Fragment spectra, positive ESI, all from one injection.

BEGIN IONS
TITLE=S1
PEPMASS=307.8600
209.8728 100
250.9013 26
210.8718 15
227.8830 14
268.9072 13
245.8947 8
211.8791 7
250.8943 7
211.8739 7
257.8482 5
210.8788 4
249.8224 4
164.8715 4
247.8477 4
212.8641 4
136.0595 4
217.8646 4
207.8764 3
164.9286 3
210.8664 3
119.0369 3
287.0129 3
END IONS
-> Likely inorganic or metal-containing ion. (p = 0.80). Eluted at 20.3 min. CE 15.

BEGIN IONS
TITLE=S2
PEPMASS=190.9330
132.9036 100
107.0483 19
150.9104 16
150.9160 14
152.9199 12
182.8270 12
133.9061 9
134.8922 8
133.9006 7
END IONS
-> Likely inorganic or metal-containing ion. (p = 0.80). Eluted at 20.8 min. CE 15.

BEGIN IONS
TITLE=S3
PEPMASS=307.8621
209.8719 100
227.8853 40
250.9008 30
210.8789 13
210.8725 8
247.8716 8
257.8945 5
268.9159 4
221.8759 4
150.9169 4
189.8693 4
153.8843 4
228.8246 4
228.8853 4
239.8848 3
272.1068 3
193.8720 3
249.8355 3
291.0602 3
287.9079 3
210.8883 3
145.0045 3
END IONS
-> Likely inorganic or metal-containing ion. (p = 0.80). Eluted at 20.9 min. CE 15.

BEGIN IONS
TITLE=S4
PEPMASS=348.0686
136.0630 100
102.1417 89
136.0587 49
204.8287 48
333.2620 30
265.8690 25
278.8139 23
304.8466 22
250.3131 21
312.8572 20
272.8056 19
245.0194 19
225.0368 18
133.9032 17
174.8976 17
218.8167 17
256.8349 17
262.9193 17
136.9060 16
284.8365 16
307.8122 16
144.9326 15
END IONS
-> Tentatively adenosine 5'-monophosphate, Nc1ncnc2c1ncn2C1OC(COP(=O)(O)O)C(O)C1O or a related isomer (C10H14N5O7P, [M+H]+). Some main peaks are unassigned, so the spectrum may be mixed. The spectrum may be mixed. Eluted at 21.3 min. CE 15.

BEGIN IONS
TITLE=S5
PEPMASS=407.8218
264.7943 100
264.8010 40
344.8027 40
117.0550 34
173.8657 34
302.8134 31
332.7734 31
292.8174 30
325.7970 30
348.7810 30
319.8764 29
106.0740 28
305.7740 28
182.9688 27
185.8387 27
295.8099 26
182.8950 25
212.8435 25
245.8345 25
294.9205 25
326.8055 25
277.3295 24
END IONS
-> Fragments with one fitting formula: 117.0550 C5H9O3+. The spectrum may be mixed. Eluted at 20.0 min. CE 15.

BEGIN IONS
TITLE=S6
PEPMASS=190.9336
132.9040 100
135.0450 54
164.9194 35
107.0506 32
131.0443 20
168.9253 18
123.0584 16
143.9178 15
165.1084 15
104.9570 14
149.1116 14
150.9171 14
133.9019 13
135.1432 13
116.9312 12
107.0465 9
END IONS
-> Likely inorganic or metal-containing ion. A better scan would help confirm this. (p = 0.78). Eluted at 21.5 min. CE 15.

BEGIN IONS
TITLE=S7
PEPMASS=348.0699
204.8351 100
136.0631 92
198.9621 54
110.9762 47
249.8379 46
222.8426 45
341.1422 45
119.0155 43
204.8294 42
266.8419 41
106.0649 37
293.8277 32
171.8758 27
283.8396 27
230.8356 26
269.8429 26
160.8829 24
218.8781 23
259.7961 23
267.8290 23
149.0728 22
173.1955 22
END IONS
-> Ion formula probably C10H15N5O7P+. A better scan would help confirm this. Some main peaks are unassigned, so the spectrum may be mixed. The spectrum may be mixed. Eluted at 21.4 min. CE 15.

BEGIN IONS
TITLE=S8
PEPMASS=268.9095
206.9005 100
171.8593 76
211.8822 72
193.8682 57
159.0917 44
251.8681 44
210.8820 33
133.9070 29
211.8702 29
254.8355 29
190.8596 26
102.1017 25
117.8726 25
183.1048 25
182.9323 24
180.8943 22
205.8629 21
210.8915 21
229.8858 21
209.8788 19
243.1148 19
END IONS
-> Unknown. Eluted at 20.9 min. CE 15.

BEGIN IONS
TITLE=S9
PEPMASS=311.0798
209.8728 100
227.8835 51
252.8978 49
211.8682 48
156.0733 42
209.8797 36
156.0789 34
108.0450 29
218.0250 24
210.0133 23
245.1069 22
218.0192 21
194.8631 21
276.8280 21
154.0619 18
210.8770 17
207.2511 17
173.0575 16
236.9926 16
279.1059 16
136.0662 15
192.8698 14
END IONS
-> Ion formula probably C12H15N4O4S+. Some main peaks are unassigned, so the spectrum may be mixed. Eluted at 20.1 min. CE 15.

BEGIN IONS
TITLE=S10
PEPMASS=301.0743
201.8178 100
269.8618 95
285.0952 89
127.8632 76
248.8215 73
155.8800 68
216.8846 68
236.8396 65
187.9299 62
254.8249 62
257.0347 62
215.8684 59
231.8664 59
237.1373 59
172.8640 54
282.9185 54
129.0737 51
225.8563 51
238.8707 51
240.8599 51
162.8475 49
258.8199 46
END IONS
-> Ion formula probably C18H15NaOP+. This ion alone may not settle the call. Some main peaks are unassigned, so the spectrum may be mixed. Eluted at 20.8 min. CE 15.

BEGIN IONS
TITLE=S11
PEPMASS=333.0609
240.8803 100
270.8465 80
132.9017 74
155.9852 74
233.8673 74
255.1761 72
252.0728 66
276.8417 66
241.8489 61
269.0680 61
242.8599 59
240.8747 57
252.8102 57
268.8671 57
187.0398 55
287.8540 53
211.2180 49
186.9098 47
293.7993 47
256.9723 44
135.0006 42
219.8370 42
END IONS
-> Ion formula probably C12H14N4NaO4S+. This ion alone may not settle the call. Some main peaks are unassigned, so the spectrum may be mixed. Eluted at 20.4 min. CE 15.

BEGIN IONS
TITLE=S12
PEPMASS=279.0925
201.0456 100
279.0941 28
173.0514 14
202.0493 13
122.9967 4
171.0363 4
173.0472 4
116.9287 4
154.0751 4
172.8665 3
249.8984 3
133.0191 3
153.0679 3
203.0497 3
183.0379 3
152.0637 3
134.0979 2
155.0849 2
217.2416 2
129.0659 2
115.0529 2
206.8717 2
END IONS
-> Tentatively Triphenylphosphine oxide, O=P(c1ccccc1)(c1ccccc1)c1ccccc1 (C18H15OP, [M+H]+). Likely class: Benzene and substituted derivatives. A better scan would help confirm this. (p = 0.70). Eluted at 21.1 min. CE 15.
Peak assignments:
201.0456 = C12H10OP+
279.0941 = precursor
Chance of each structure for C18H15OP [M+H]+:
Triphenylphosphine oxide, O=P(c1ccccc1)(c1ccccc1)c1ccccc1 (0.70)
none of these (0.30)

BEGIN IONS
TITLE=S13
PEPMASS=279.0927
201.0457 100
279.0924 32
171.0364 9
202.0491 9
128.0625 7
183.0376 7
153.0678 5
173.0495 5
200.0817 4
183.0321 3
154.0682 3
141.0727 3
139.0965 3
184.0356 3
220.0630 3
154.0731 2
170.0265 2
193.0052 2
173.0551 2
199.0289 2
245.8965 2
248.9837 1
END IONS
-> Tentatively Triphenylphosphine oxide, O=P(c1ccccc1)(c1ccccc1)c1ccccc1 (C18H15OP, [M+H]+). Likely class: Benzene and substituted derivatives. A better scan would help confirm this. (p = 0.70). Eluted at 20.7 min. CE 15.
Peak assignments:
201.0457 = C12H10OP+
279.0924 = precursor
Chance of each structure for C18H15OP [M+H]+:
Triphenylphosphine oxide, O=P(c1ccccc1)(c1ccccc1)c1ccccc1 (0.70)
none of these (0.30)

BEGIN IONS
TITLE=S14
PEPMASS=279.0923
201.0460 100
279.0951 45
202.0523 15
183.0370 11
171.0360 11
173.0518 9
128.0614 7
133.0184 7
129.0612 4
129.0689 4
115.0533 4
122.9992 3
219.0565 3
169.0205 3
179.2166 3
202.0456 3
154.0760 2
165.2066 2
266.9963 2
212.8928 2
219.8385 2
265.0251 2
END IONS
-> Tentatively Triphenylphosphine oxide, O=P(c1ccccc1)(c1ccccc1)c1ccccc1 (C18H15OP, [M+H]+). Likely class: Benzene and substituted derivatives. A better scan would help confirm this. (p = 0.70). Eluted at 21.4 min. CE 15.
Peak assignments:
201.0460 = C12H10OP+
279.0951 = precursor
Chance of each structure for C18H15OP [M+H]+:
Triphenylphosphine oxide, O=P(c1ccccc1)(c1ccccc1)c1ccccc1 (0.70)
none of these (0.30)

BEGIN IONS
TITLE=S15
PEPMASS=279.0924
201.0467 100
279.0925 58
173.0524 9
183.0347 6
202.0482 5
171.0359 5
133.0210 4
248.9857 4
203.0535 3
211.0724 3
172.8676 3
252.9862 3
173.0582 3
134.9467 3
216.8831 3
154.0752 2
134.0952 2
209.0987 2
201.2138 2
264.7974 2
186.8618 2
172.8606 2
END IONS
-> Tentatively Triphenylphosphine oxide, O=P(c1ccccc1)(c1ccccc1)c1ccccc1 (C18H15OP, [M+H]+). Likely class: Benzene and substituted derivatives. A better scan would help confirm this. (p = 0.52). Eluted at 20.4 min. CE 15.
Peak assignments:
201.0467 = C12H10OP+
279.0925 = precursor
Chance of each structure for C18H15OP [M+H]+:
Triphenylphosphine oxide, O=P(c1ccccc1)(c1ccccc1)c1ccccc1 (0.52)
none of these (0.48)

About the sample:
Acquired on: Waters SYNAPT G2-S
